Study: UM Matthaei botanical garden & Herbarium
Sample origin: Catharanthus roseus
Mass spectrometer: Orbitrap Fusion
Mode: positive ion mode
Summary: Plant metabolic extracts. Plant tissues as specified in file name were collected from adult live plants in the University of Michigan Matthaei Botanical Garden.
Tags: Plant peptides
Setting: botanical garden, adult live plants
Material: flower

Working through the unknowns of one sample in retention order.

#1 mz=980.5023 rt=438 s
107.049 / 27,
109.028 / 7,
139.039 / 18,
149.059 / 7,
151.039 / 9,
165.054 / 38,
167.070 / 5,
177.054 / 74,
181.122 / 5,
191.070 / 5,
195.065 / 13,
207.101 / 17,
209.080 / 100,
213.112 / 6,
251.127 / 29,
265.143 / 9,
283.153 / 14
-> Low-mass fragments fit 109.028 C6H5O2+, 107.049 C7H7O+.

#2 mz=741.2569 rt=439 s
59.050 / 5 = C3H7O+,
107.049 / 22 = C7H7O+,
109.029 / 18 = C6H5O2+,
125.023 / 4 = C6H5O3+,
127.039 / 6 = C6H7O3+,
139.039 / 53 = C7H7O3+,
149.060 / 16 = C9H9O2+,
151.039 / 14 = C8H7O3+,
159.044 / 7 = C10H7O2+,
165.054 / 82 = C9H9O3+,
167.070 / 18 = C9H11O3+,
177.054 / 100 = C10H9O3+,
191.070 / 9 = C11H11O3+,
195.065 / 11 = C10H11O4+,
209.080 / 64 = C11H13O4+,
321.096 / 4 = C16H17O7+,
339.106 / 4 = C16H19O8+
-> Ion formula probably C34H45O18+. (p = 0.81)

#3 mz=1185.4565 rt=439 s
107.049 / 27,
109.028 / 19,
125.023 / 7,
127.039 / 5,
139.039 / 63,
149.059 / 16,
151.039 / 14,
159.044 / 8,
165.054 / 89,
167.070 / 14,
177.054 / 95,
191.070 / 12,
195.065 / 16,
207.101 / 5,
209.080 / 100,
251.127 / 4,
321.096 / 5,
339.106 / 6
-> Low-mass fragments fit 125.023 C6H5O3+, 109.028 C6H5O2+, 107.049 C7H7O+.
